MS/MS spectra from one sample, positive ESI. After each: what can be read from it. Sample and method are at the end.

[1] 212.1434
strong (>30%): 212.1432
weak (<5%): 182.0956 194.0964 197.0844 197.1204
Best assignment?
Ion C15H18N+, likely [M+H]+ of C15H17N; structure open. Retention 3.4 min.

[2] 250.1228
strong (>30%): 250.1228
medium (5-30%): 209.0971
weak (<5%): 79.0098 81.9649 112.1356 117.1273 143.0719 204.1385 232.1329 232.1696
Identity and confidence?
Small ions: 117.1273 C7H17O+. Retention 3.6 min.

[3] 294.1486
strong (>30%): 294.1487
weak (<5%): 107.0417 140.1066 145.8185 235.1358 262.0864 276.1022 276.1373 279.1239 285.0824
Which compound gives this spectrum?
Tentative composition C19H20NO2+. Retention 3.5 min.

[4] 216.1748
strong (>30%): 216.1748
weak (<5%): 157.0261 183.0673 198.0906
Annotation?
Tentative composition C15H22N+. Retention 3.6 min.

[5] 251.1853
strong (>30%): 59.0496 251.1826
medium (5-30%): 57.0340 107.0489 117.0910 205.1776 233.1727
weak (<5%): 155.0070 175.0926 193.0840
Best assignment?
Tentatively Tetrapropylene glycol, CC(O)COC(C)COC(C)COC(C)CO (C12H26O5, [M+H]+). Estimated probability 0.51. Retention 2.9 min.
Possible structures for C12H26O5 [M+H]+ (probability): Tetrapropylene glycol, CC(O)COC(C)COC(C)COC(C)CO 51%; CC(O)COCC(C)OC(C)COCC(C)O 7%; 1-[2-[2-(2-hydroxypropoxy)propoxy]propoxy]propan-2-ol, CC(O)COCC(C)OCC(C)OCC(C)O 6%; 3-[3-[3-(3-hydroxypropoxy)propoxy]propoxy]propan-1-ol, OCCCOCCCOCCCOCCCO 4%; something else 32%
Peaks: m/z 57.0340 C3H5O+; m/z 59.0496 C3H7O+; m/z 107.0489 C7H7O+; m/z 117.0910 C6H13O2+; m/z 251.1826 C12H27O5+ precursor

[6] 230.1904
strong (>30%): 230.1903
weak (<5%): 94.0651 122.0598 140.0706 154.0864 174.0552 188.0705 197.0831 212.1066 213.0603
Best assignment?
Composition C16H24N+; not identified further. This scan alone may not settle the call. Retention 4.0 min.

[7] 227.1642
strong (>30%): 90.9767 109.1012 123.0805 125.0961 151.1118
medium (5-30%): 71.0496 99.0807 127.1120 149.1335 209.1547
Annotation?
Ion C13H23O3+, likely [M+H]+ of C13H22O3; structure open. Estimated probability 0.84. Retention 3.0 min.
Peaks: m/z 71.0496 C4H7O+; m/z 99.0807 C6H11O+; m/z 109.1012 C8H13+; m/z 123.0805 C8H11O+; m/z 125.0961 C8H13O+; m/z 127.1120 C8H15O+; m/z 149.1335 C11H17+ (loss of C2H6O3); m/z 151.1118 C10H15O+ (loss of C3H8O2)

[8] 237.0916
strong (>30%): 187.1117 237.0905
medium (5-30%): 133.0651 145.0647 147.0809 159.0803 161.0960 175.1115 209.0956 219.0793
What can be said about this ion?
Composition C16H13O2+; not identified further. May be an in-source fragment. Retention 3.1 min.

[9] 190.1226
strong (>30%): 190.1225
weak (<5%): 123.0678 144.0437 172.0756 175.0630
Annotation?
Ion C12H16NO+, likely [M+H]+ of C12H15NO; structure open. Retention 3.6 min.

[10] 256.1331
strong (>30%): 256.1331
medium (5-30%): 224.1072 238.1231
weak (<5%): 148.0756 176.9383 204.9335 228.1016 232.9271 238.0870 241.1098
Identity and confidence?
Ion C16H18NO2+, likely [M+H]+ of C16H17NO2; structure open. Estimated probability 0.87. Retention 3.3 min.
Possible structures (probability): Norpluviine, COc1cc2c(cc1O)CN1CCC3=CCC(O)C2C31 as [M+H-H2O]+ 13%; methyl 2-(2,3-dimethylanilino)benzoate, COC(=O)c1ccccc1Nc1cccc(C)c1C as [M+H]+ 8%; something else 79%
Peaks: m/z 148.0756 C9H10NO+; m/z 224.1072 C15H14NO+ (loss of CH4O); m/z 228.1016 C14H14NO2+ (loss of C2H4); m/z 238.1231 C16H16NO+ (loss of H2O); m/z 241.1098 C15H15NO2+•; m/z 256.1331 C16H18NO2+ precursor

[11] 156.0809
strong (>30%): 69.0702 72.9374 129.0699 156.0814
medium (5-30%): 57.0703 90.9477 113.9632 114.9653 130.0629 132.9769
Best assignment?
Tentative composition C11H10N+. Retention 3.9 min.

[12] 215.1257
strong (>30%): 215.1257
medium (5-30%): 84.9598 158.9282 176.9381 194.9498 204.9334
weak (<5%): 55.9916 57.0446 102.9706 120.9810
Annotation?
Likely inorganic or metal-containing ion. Estimated probability 0.80. Retention 2.1 min.

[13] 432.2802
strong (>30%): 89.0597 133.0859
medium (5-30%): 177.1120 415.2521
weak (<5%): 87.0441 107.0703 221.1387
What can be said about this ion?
[M+NH4]+ of C18H38O10, probably Nonaethylene glycol, OCCOCCOCCOCCOCCOCCOCCOCCOCCO. Class: Organooxygen compounds. Estimated probability 0.88. Retention 2.6 min.
Possible structures for C18H38O10 [M+NH4]+ (probability): Nonaethylene glycol, OCCOCCOCCOCCOCCOCCOCCOCCOCCO 88%; something else 12%
Peaks: m/z 87.0441 C4H7O2+; m/z 89.0597 C4H9O2+ from *CCOCCO; m/z 133.0859 C6H13O3+ from *CCOCCOCCO; m/z 177.1120 C8H17O4+ from *CCOCCOCCOCCO

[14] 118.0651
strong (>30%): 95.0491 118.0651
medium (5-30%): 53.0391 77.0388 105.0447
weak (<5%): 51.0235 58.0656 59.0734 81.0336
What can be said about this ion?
Tentative composition C8H8N+. Retention 3.4 min.

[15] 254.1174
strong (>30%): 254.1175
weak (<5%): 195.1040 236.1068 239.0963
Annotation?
Ion C16H16NO2+, likely [M+H]+ of C16H15NO2; structure open. Estimated probability 0.79. Retention 2.7 min.
Possible structures for C16H15NO2 [M+H]+ (probability): 2-(1-methyl-2,3-dihydroindol-5-yl)benzoic acid, CN1CCc2cc(-c3ccccc3C(=O)O)ccc21 14%; Oc1cc2c(cc1O)-c1cccc3c1N(CC2)CC3 6%; 3-[4-(N-methylanilino)phenyl]prop-2-enoic acid, CN(c1ccccc1)c1ccc(C=CC(=O)O)cc1 5%; something else 75%
Peaks: m/z 195.1040 C14H13N+•; m/z 236.1068 C16H14NO+ (loss of H2O); m/z 254.1175 C16H16NO2+ precursor

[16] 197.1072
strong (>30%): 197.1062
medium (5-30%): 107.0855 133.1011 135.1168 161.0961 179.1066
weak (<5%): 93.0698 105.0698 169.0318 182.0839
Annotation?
Tentative composition C13H13N2+. Another ion of the same compound would help confirm this. Retention 3.0 min.

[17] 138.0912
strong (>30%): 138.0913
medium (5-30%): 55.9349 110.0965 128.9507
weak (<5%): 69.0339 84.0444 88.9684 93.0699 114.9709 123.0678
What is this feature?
Composition C8H12NO+; not identified further. Retention 2.3 min.

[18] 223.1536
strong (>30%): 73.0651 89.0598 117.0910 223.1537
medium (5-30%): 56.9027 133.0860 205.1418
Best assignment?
[M+H]+ of C10H22O5, probably 3,6,9,12-Tetraoxatetradecan-1-ol, CCOCCOCCOCCOCCO. Estimated probability 0.80. Retention 2.2 min.
Possible structures for C10H22O5 [M+H]+ (probability): 3,6,9,12-Tetraoxatetradecan-1-ol, CCOCCOCCOCCOCCO 80%; something else 20%
Peaks: m/z 73.0651 C4H9O+ from *CCOCC; m/z 89.0598 C4H9O2+; m/z 117.0910 C6H13O2+ from *CCOCCOCC; m/z 133.0860 C6H13O3+ (loss of C4H10O2); m/z 223.1537 C10H23O5+ precursor

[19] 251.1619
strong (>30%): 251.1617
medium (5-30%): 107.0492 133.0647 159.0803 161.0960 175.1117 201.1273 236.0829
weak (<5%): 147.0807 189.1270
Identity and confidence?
Unknown. Retention 3.5 min.

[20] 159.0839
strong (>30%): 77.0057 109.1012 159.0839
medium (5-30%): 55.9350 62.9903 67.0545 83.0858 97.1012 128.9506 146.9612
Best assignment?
Ion C8H15OS+, likely [M+H]+ of C8H14OS; structure open. Estimated probability 0.73. Retention 2.8 min.
Possible structures for C8H14OS [M+H]+ (probability): 1-oxido-4-propan-2-ylidenethian-1-ium, CC(C)=C1CC[S+]([O-])CC1 5%; O=S=CCC1CCCCC1 (in silico) 5%; something else 90%
Peaks: m/z 62.9903 CH3OS+ (loss of C7H12); m/z 67.0545 C5H7+ (loss of C3H8OS); m/z 77.0057 C2H5OS+ (loss of C6H10); m/z 83.0858 C6H11+ (loss of C2H4OS); m/z 97.1012 C7H13+ (loss of CH2OS); m/z 109.1012 C8H13+ (loss of H2OS); m/z 159.0839 C8H15OS+ precursor

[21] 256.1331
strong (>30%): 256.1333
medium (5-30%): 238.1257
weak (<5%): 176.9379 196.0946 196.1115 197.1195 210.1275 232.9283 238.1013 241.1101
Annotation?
Ion C16H18NO2+, likely [M+H]+ of C16H17NO2; structure open. Retention 2.9 min.

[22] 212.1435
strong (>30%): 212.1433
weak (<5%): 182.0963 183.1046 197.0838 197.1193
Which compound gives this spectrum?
Ion C15H18N+, likely [M+H]+ of C15H17N; structure open. Estimated probability 0.88. Retention 3.7 min.
Possible structures (probability): 3,5-diethyl-4-phenylpyridine, CCc1cncc(CC)c1-c1ccccc1 as [M+H]+ 7%; 3,5-diethyl-2-phenylpyridine, CCc1cnc(-c2ccccc2)c(CC)c1 as [M+H]+ 3%; 2-(4-ethyl-2-methylphenyl)-1-methylpyridin-1-ium, CCc1ccc(-c2cccc[n+]2C)c(C)c1 as [M]+ 3%; something else 87%
Peaks: m/z 182.0963 C13H12N+ (loss of C2H6); m/z 183.1046 C13H13N+•; m/z 197.1193 C14H15N+•; m/z 212.1433 C15H18N+ precursor

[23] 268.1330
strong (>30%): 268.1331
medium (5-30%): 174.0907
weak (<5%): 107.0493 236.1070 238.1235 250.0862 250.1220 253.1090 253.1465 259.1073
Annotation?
Ion C17H18NO2+, likely [M+H]+ of C17H17NO2; structure open. Estimated probability 0.74. Retention 3.8 min.
Possible structures for C17H17NO2 [M+H]+ (probability): CN(C)c1ccc(C=CC(=O)c2ccc(O)cc2)cc1 11%; something else 89%
Peaks: m/z 107.0493 C7H7O+; m/z 174.0907 C11H12NO+ (loss of C6H6O); m/z 236.1070 C16H14NO+ (loss of CH4O); m/z 238.1235 C16H16NO+ (loss of CH2O); m/z 250.1220 C17H16NO+ (loss of H2O); m/z 253.1090 C16H15NO2+•; m/z 268.1331 C17H18NO2+ precursor

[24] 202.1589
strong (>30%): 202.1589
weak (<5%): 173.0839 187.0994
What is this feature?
Tentative composition C14H20N+. Another ion of the same compound would help confirm this. Retention 3.3 min.

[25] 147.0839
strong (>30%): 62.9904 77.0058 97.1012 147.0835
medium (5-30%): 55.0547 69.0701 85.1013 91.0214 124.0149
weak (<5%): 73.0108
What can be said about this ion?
Ion C7H15OS+, likely [M+H]+ of C7H14OS; structure open. Estimated probability 0.84. Retention 2.2 min.
Peaks: m/z 55.0547 C4H7+ (loss of C3H8OS); m/z 62.9904 CH3OS+ (loss of C6H12); m/z 69.0701 C5H9+ (loss of C2H6OS); m/z 73.0108 C3H5S+ (loss of C4H10O); m/z 77.0058 C2H5OS+ (loss of C5H10); m/z 85.1013 C6H13+ (loss of CH2OS); m/z 91.0214 C3H7OS+ (loss of C4H8); m/z 97.1012 C7H13+ (loss of H2OS); m/z 147.0835 C7H15OS+ precursor

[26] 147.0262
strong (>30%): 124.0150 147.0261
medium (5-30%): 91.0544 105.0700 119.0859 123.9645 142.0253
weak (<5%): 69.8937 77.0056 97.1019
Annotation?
Tentative composition C9H7S+. May be an in-source fragment. Some main peaks are unassigned, so the spectrum may be mixed. Retention 3.4 min.

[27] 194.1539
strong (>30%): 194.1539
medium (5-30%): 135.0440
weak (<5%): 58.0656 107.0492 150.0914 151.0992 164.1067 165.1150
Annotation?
Tentative composition C12H20NO+. Retention 2.9 min.

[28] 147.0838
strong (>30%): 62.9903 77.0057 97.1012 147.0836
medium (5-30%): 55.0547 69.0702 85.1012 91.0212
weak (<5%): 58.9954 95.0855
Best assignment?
Ion C7H15OS+, likely [M+H]+ of C7H14OS; structure open. Estimated probability 0.85. Retention 2.5 min.
Peaks: m/z 55.0547 C4H7+ (loss of C3H8OS); m/z 58.9954 C2H3S+ (loss of C5H12O); m/z 62.9903 CH3OS+ (loss of C6H12); m/z 69.0702 C5H9+ (loss of C2H6OS); m/z 77.0057 C2H5OS+ (loss of C5H10); m/z 85.1012 C6H13+ (loss of CH2OS); m/z 91.0212 C3H7OS+ (loss of C4H8); m/z 95.0855 C7H11+ (loss of H4OS); m/z 97.1012 C7H13+ (loss of H2OS); m/z 147.0836 C7H15OS+ precursor

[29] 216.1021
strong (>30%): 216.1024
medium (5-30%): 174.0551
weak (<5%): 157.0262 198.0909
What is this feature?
Ion C13H14NO2+, likely [M+H]+ of C13H13NO2; structure open. Estimated probability 0.88. Retention 3.7 min.
Possible structures for C13H13NO2 [M+H]+ (probability): 2-(propan-2-ylamino)naphthalene-1,4-dione, CC(C)NC1=CC(=O)c2ccccc2C1=O 28%; 2-(propylamino)naphthalene-1,4-dione, CCCNC1=CC(=O)c2ccccc2C1=O 10%; 3-hydroxy-2-(propan-2-yliminomethyl)inden-1-one, CC(C)N=CC1=C(O)c2ccccc2C1=O 4%; something else 58%
Peaks: m/z 174.0551 C10H8NO2+ (loss of C3H6); m/z 198.0909 C13H12NO+ (loss of H2O); m/z 216.1024 C13H14NO2+ precursor

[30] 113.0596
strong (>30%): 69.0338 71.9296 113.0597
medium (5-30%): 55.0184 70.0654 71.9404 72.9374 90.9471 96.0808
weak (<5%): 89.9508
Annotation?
Composition C6H9O2+; not identified further. Retention 2.9 min.

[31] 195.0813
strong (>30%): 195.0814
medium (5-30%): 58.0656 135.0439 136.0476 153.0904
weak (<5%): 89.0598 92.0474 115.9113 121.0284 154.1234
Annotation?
Composition C9H16NaOS+; not identified further. Another ion of the same compound would help confirm this. Retention 3.3 min.

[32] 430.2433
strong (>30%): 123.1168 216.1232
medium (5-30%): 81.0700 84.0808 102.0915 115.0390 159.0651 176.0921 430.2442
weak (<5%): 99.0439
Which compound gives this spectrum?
[M+H]+ of C21H35NO8, probably COC(=O)CCC(=O)OCCN1C(C)(C)CC(OC(=O)CCC(=O)OC)CC1(C)C. Estimated probability 0.77. Retention 3.2 min.
Possible structures for C21H35NO8 [M+H]+ (probability): COC(=O)CCC(=O)OCCN1C(C)(C)CC(OC(=O)CCC(=O)OC)CC1(C)C 77%; something else 23%
Peaks: m/z 81.0700 C6H9+; m/z 84.0808 C5H10N+ tetrahydropyridinium (piperidine type); m/z 99.0439 C5H7O2+; m/z 102.0915 C5H12NO+; m/z 115.0390 C5H7O3+ from *C(=O)CCC(=O)OC; m/z 123.1168 C9H15+; m/z 159.0651 C7H11O4+ from *CCOC(=O)CCC(=O)OC; m/z 176.0921 C7H14NO4+; m/z 216.1232 C10H18NO4+; m/z 430.2442 C21H36NO8+ precursor

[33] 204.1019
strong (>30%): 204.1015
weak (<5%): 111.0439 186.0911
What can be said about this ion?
Ion C12H14NO2+, likely [M+H]+ of C12H13NO2; structure open. This scan alone may not settle the call. Estimated probability 0.80. Retention 3.1 min.
Possible structures for C12H13NO2 [M+H]+ (probability): Indole-3-butyric acid, O=C(O)CCCc1c[nH]c2ccccc12 31%; something else 69%
Peaks: m/z 111.0439 C6H7O2+ (loss of C6H7N); m/z 186.0911 C12H12NO+ (loss of H2O); m/z 204.1015 C12H14NO2+ precursor

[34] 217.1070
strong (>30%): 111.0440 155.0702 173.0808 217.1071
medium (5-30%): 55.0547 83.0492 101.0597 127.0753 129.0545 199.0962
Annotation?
Ion C10H17O5+, likely [M+H]+ of C10H16O5; structure open. Estimated probability 0.89. Retention 2.8 min.
Possible structures (probability): Lactone G (AA-DEG), O=C1CCCCC(=O)OCCOCCO1 as [M+H]+ 30%; bis(2-hydroxyethyl) hexanedioate, O=C(CCCCC(=O)OCCO)OCCO as [M+H-H2O]+ 14%; something else 56%
Peaks: m/z 55.0547 C4H7+; m/z 83.0492 C5H7O+; m/z 101.0597 C5H9O2+; m/z 111.0440 C6H7O2+; m/z 127.0753 C7H11O2+ (loss of C3H6O3); m/z 129.0545 C6H9O3+ (loss of C4H8O2); m/z 155.0702 C8H11O3+ (loss of C2H6O2); m/z 173.0808 C8H13O4+ (loss of C2H4O); m/z 199.0962 C10H15O4+ (loss of H2O); m/z 217.1071 C10H17O5+ precursor

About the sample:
Source given for the study: environmental samples
Instrument: Q Exactive
Sample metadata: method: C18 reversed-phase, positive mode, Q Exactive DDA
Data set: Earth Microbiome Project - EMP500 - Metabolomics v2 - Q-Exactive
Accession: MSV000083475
